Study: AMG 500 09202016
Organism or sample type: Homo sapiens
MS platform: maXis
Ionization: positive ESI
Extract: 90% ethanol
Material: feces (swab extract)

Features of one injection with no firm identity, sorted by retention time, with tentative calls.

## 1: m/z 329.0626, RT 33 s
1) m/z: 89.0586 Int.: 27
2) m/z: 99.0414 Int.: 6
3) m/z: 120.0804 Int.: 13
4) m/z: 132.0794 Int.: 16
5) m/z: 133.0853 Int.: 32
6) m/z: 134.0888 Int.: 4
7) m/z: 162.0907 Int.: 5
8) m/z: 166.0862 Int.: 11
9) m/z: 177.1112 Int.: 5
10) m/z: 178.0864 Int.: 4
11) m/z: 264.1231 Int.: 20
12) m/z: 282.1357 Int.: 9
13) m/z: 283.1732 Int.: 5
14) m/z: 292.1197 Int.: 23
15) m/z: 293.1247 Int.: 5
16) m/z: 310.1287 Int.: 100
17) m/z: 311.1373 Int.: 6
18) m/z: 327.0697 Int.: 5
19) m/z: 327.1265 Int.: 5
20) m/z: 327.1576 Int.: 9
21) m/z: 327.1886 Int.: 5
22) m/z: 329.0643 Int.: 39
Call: Low-mass fragments fit 166.0862 C9H12NO2+, 133.0853 C6H13O3+, 120.0804 C8H10N+, 89.0586 C4H9O2+.

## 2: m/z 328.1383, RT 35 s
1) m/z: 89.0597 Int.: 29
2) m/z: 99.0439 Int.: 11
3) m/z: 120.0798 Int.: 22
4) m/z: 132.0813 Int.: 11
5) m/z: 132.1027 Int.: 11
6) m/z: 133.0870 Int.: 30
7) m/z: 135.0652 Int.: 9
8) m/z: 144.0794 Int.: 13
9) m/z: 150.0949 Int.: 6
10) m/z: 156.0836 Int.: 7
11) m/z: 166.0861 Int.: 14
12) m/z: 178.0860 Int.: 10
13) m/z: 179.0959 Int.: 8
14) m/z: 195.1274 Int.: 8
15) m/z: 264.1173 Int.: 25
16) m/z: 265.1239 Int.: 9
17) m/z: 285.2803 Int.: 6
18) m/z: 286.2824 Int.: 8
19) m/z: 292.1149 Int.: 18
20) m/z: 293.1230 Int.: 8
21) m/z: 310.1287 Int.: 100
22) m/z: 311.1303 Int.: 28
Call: Best ion formula, uncertain: C15H22NO7+.

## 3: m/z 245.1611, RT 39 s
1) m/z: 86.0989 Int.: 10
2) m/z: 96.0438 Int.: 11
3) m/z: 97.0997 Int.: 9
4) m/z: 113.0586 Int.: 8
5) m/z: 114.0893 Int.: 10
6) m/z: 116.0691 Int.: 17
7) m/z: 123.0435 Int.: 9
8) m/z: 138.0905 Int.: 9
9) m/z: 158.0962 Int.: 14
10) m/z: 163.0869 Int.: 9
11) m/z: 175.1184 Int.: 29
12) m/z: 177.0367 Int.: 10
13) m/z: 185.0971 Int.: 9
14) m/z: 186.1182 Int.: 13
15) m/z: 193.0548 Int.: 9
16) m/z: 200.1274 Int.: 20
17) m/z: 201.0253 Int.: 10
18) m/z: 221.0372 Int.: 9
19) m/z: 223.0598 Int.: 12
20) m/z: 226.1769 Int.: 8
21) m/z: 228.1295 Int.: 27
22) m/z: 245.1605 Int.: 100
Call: Low-mass fragments fit 138.0905 C8H12NO+, 96.0438 C5H6NO+.

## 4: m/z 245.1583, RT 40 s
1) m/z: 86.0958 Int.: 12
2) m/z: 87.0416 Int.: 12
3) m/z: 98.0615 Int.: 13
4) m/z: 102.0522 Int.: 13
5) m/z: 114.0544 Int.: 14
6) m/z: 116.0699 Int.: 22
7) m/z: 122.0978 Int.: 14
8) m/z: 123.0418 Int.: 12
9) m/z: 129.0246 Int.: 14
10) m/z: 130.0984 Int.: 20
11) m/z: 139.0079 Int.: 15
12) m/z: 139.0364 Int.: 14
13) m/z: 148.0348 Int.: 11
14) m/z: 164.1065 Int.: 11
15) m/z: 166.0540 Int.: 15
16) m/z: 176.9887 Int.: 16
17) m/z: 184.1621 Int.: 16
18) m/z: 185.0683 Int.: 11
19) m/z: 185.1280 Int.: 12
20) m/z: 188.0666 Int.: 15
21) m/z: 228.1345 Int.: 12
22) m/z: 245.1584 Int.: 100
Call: Low-mass fragments fit 116.0699 C5H10NO2+, 114.0544 C5H8NO2+, 86.0958 C5H12N+.

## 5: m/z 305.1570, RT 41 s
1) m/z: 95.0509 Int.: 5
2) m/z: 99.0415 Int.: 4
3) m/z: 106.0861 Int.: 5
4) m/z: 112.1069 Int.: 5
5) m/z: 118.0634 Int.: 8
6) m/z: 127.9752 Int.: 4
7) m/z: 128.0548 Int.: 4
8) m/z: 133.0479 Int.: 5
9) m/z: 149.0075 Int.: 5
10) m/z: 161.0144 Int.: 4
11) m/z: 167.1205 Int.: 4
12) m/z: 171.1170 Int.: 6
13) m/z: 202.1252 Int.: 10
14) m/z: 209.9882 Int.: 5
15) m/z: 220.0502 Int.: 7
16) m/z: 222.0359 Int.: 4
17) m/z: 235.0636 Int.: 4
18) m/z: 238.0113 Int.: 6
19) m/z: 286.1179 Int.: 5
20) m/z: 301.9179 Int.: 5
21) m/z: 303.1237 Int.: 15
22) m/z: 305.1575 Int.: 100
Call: Low-mass fragments fit 106.0861 C4H12NO2+.

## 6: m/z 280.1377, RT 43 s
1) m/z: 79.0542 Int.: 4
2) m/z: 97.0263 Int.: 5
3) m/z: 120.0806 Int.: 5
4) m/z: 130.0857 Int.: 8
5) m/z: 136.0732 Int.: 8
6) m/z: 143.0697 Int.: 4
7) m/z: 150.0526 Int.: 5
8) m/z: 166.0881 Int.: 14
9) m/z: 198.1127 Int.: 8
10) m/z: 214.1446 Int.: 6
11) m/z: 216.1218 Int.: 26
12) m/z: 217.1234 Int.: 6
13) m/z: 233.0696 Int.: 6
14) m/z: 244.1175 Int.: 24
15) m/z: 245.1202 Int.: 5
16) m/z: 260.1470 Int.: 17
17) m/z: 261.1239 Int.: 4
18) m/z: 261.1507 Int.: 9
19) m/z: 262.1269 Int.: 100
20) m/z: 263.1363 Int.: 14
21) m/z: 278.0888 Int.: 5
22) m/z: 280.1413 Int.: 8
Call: Best ion formula, uncertain: C11H22NO7+. This scan alone may not settle the call. (p = 0.75).
Assigned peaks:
  262.1269 C11H20NO6+ (loss of H2O)
  244.1175 C11H18NO5+ (loss of 2 H2O)
  216.1218 C10H18NO4+ (loss of CH2O2 + H2O)
  143.0697 C7H11O3+
  130.0857 C6H12NO2+
  120.0806 C8H10N+
  79.0542 C6H7+
Ranked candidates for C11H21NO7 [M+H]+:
  CC(C)C(NCC(=O)C(O)C(O)C(O)CO)C(=O)O: 0.09
  N-(1-Deoxy-1-fructosyl)valine, CC(C)C(NCC1(O)OC(CO)C(O)C1O)C(=O)O: 0.08
  N-(1-deoxy-fructopyranos-1-yl)-valine betaine, CC(C)C(NCC1(O)OCC(O)C(O)C1O)C(=O)O: 0.07
  other: 0.76

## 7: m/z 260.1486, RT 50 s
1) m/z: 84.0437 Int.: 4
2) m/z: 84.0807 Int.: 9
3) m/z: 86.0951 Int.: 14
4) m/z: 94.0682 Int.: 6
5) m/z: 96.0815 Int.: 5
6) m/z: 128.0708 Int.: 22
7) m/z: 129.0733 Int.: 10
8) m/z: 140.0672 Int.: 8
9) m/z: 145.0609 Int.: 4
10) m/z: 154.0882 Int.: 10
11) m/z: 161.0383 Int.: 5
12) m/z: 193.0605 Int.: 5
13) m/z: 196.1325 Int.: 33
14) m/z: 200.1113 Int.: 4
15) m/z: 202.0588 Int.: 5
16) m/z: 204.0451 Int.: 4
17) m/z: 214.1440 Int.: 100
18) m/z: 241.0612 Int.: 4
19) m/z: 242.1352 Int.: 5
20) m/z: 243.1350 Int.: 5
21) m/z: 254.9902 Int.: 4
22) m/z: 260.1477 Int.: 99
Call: Best ion formula, uncertain: C12H22NO5+.

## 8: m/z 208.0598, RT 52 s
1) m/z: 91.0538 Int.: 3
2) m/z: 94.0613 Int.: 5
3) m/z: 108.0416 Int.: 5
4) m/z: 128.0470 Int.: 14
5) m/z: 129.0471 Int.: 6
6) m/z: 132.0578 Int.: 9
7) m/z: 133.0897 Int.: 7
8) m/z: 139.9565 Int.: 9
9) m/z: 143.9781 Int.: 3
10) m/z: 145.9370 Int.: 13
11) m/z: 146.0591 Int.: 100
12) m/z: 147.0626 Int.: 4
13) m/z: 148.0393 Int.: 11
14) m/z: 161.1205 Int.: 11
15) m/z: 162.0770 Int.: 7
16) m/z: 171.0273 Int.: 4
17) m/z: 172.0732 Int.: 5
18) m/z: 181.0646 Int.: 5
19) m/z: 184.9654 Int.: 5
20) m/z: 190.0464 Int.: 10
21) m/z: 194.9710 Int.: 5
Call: Best ion formula, uncertain: C10H10NO4+. (p = 0.78).
Assigned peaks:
  148.0393 C8H6NO2+ (loss of C2H4O2)
  146.0591 C9H8NO+ (loss of CH2O3)

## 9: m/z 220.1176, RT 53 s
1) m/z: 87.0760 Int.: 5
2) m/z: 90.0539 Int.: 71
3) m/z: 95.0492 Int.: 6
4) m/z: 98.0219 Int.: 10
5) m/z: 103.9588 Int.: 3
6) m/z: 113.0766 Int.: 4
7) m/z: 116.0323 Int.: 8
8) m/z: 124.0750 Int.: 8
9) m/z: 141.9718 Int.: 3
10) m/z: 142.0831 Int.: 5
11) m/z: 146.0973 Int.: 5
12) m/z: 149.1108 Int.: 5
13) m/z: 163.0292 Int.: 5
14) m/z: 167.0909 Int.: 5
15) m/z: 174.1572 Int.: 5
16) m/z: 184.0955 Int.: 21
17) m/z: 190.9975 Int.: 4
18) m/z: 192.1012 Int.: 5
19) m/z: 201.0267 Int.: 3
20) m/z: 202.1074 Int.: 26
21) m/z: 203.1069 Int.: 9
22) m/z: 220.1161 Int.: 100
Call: [M+H]+ of C9H17NO5; best candidate, uncertain: pantothenic acid, CC(C)(CO)C(O)C(=O)NCCC(=O)O. This scan alone may not settle the call. (p = 0.52).
Assigned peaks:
  220.1161 C9H18NO5+ (precursor)
  202.1074 C9H16NO4+ (loss of H2O)
  184.0955 C9H14NO3+ (loss of 2 H2O)
  167.0909 C6H15O5+ (loss of C3H3N)
  124.0750 C7H10NO+ (loss of C2H8O4)
  95.0492 C6H7O+
  90.0539 C3H8NO2+
Ranked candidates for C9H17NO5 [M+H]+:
  pantothenic acid, CC(C)(CO)C(O)C(=O)NCCC(=O)O: 0.52
  other: 0.48

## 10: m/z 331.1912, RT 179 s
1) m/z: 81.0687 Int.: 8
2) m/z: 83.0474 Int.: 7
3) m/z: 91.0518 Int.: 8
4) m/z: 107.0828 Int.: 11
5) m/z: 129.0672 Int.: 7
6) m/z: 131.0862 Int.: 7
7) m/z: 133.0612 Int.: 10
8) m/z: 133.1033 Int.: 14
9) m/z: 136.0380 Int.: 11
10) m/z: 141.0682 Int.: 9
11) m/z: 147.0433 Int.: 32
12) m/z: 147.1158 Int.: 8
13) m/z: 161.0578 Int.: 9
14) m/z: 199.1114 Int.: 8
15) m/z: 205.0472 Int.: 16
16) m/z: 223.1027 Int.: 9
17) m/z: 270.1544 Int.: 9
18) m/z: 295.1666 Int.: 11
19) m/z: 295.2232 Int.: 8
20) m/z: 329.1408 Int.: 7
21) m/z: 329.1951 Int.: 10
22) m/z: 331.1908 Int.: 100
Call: Low-mass fragments fit 147.1158 C11H15+.

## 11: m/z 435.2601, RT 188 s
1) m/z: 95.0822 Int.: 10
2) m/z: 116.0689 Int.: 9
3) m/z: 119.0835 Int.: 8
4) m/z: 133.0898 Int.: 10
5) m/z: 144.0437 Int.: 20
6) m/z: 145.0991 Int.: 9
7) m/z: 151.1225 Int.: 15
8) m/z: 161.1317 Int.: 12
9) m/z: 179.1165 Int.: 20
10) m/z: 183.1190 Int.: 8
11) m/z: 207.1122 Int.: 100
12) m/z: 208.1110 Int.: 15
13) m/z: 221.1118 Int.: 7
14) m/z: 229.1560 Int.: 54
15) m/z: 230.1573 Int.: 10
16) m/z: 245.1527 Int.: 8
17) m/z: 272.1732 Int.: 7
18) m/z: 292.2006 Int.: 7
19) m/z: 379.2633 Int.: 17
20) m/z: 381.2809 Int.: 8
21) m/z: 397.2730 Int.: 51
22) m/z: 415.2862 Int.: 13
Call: Best ion formula, uncertain: C22H35N4O5+. (p = 0.79).
Assigned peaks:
  292.2006 C16H26N3O2+
  245.1527 C16H21O2+
  229.1560 C14H19N3+•
  221.1118 C8H17N2O5+
  208.1110 C15H14N+
  207.1122 C11H15N2O2+
  179.1165 C10H15N2O+
  161.1317 C12H17+
  151.1225 C9H15N2+
  144.0437 C9H6NO+

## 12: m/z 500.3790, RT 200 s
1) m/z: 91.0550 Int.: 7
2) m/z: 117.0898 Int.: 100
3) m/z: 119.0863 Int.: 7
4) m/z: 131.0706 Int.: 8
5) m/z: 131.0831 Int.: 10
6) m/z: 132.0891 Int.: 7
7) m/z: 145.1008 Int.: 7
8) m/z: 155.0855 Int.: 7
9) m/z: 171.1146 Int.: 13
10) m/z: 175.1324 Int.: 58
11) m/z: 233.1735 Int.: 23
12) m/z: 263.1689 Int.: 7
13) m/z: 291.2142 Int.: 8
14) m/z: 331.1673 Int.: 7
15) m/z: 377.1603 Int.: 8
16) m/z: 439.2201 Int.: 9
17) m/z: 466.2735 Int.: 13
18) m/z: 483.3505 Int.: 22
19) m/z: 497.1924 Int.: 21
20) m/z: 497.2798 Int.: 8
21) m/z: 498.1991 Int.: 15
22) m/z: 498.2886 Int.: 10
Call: [M+NH4]+ of C24H50O9; best candidate, uncertain: PPG (8), CC(O)COC(C)COC(C)COC(C)COC(C)COC(C)COC(C)COC(C)CO. (p = 0.63).
Assigned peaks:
  483.3505 C24H51O9+ (loss of NH3)
  233.1735 C12H25O4+
  175.1324 C9H19O3+
  155.0855 C12H11+
  145.1008 C11H13+
  131.0706 C6H11O3+
  117.0898 C6H13O2+
Ranked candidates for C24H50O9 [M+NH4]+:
  PPG (8), CC(O)COC(C)COC(C)COC(C)COC(C)COC(C)COC(C)COC(C)CO: 0.63
  other: 0.37

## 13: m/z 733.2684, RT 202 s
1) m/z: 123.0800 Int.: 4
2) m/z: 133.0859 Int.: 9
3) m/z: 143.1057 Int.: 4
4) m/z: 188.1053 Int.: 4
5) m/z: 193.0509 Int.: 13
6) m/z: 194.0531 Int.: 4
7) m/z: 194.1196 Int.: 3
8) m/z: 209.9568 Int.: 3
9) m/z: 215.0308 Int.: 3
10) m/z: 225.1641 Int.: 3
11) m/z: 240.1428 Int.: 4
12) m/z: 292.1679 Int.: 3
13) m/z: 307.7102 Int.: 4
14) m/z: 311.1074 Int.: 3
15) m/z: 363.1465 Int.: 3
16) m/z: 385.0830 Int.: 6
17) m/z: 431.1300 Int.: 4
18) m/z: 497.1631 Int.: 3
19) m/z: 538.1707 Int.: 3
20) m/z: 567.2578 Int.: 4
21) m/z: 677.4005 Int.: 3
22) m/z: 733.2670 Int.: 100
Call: Low-mass fragments fit 133.0859 C6H13O3+, 123.0800 C8H11O+.

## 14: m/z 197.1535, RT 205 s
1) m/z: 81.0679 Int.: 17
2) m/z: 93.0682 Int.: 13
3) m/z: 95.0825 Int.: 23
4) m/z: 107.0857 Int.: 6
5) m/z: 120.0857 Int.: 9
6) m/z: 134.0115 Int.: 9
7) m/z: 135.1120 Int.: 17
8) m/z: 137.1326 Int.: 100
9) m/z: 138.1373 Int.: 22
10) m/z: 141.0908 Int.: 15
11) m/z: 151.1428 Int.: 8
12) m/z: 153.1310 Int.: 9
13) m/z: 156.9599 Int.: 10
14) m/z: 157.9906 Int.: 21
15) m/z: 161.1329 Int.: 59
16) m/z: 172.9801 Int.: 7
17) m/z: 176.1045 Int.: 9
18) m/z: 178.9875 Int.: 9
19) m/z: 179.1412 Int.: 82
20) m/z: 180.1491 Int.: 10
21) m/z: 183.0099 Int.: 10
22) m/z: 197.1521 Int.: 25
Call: Best ion formula, uncertain: C12H21O2+. Another ion of the same compound would help confirm this.

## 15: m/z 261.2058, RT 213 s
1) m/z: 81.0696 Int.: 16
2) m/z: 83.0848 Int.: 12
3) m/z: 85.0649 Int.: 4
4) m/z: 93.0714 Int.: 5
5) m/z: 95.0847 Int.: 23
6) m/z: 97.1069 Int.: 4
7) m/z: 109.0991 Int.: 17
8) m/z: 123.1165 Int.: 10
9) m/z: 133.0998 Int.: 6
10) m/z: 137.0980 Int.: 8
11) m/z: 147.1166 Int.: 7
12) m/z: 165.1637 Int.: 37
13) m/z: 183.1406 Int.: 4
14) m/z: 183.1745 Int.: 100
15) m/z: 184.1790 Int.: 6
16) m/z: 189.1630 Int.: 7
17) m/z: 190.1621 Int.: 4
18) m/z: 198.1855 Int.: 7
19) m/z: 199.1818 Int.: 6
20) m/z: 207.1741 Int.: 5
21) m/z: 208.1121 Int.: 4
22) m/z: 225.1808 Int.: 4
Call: Likely formula C14H28O4 ([M+H]+, ion C14H29O4+).

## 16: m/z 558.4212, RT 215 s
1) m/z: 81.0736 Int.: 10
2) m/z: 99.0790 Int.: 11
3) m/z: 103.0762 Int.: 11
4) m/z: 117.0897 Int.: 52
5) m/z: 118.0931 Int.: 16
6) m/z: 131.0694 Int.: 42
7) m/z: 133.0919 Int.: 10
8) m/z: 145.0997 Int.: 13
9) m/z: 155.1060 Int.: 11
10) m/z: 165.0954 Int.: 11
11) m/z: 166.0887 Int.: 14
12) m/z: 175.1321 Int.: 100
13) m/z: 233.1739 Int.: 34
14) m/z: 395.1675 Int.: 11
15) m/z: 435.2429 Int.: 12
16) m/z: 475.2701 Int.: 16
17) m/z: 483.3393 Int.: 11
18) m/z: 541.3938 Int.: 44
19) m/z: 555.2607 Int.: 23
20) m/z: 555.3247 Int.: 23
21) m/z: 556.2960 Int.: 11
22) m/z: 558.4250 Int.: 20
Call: Best ion formula, uncertain: C27H60NO10+. (p = 0.56).
Assigned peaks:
  558.4250 C27H60NO10+ (precursor)
  541.3938 C27H57O10+ (loss of NH3)
  233.1739 C12H25O4+
  175.1321 C9H19O3+
  155.1060 C9H15O2+
  145.0997 C11H13+
  131.0694 C6H11O3+
  117.0897 C6H13O2+
  99.0790 C6H11O+
Ranked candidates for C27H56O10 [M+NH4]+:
  PPG (9), CC(O)COC(C)COC(C)COC(C)COC(C)COC(C)COC(C)COC(C)COC(C)CO: 0.20
  other: 0.80

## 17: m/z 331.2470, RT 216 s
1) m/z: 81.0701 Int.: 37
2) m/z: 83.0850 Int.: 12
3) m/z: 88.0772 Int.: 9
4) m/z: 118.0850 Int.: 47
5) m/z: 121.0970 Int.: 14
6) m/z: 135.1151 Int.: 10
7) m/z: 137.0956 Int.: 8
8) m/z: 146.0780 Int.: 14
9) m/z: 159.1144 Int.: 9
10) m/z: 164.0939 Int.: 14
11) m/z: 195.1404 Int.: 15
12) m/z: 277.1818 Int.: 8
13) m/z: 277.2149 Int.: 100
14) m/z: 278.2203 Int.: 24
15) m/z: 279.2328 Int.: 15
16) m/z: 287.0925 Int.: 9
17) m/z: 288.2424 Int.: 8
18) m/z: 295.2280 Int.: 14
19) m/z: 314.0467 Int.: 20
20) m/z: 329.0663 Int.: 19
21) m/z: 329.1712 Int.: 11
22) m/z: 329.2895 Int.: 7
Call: Best ion formula, uncertain: C18H35O5+. Another ion of the same compound would help confirm this.

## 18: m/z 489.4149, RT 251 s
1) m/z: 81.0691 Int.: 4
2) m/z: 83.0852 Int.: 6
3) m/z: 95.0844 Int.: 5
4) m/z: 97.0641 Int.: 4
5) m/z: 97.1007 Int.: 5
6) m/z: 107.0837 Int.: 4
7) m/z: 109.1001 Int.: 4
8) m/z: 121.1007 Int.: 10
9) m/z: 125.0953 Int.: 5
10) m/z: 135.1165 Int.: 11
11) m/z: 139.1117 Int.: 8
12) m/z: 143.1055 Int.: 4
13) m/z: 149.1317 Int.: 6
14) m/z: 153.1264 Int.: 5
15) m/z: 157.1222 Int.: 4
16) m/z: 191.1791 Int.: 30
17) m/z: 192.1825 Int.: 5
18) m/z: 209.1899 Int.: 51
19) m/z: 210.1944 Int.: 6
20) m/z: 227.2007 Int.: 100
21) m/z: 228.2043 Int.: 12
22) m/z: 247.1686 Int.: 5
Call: Ion formula C28H57O6+; adduct and structure open.

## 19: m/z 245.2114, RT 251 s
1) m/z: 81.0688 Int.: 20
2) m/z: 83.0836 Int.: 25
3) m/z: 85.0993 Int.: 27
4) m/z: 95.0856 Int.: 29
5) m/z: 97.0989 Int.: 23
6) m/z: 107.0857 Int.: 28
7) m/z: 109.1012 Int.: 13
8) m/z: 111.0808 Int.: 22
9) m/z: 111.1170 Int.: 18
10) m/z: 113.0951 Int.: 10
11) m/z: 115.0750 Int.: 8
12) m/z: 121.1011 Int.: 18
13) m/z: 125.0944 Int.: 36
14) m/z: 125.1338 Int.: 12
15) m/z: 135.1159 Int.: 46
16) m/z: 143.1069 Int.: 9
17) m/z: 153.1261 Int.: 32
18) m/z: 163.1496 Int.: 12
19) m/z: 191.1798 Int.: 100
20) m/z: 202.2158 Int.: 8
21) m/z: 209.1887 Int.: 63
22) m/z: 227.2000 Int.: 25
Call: Ion formula C14H29O3+; adduct and structure open. Another ion of the same compound would help confirm this.

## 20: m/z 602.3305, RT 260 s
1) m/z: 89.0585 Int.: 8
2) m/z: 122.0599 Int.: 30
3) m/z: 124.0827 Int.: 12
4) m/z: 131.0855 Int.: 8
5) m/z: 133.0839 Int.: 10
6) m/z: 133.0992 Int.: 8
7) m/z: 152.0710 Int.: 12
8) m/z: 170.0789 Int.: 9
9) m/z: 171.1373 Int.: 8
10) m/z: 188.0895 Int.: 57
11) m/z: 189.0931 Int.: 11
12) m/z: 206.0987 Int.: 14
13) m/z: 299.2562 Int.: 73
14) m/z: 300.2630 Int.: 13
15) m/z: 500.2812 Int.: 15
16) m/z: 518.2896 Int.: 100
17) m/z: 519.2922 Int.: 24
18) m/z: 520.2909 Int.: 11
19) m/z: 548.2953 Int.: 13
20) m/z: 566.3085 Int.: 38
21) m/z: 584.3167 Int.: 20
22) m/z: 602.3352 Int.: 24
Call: Losses from the precursor: H2O to 584.3167, 2 H2O to 566.3085, 3 H2O to 548.2953. Low-mass fragments fit 171.1373 C10H19O2+, 131.0855 C10H11+, 122.0599 C7H8NO+.

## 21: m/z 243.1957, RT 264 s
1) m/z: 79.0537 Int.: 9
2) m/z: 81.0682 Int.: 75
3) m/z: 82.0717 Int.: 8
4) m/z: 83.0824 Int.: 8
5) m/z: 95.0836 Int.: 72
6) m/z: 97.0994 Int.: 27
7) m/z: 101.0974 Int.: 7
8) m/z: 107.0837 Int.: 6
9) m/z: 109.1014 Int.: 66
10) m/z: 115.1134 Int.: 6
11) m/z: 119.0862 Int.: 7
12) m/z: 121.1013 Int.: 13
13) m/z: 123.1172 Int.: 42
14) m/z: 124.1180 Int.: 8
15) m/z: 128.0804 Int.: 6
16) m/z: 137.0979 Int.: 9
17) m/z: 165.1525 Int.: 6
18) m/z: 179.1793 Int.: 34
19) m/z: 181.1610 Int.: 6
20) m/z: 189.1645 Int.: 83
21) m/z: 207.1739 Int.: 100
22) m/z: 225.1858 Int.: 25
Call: Ion formula C14H27O3+; adduct and structure open. Another ion of the same compound would help confirm this.

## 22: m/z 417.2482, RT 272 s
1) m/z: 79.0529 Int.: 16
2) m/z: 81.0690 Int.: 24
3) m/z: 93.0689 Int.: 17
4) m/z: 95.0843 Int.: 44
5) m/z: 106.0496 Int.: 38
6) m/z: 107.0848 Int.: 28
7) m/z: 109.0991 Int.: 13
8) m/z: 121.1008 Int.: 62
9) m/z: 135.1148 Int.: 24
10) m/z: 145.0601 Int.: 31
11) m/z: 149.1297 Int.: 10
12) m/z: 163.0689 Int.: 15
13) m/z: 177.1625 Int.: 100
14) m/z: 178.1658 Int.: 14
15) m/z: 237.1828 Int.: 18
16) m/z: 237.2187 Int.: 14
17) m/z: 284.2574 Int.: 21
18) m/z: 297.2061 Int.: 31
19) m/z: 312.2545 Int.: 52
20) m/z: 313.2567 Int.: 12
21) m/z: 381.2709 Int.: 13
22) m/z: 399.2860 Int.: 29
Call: Best ion formula, uncertain: C21H37O8+. This scan alone may not settle the call.
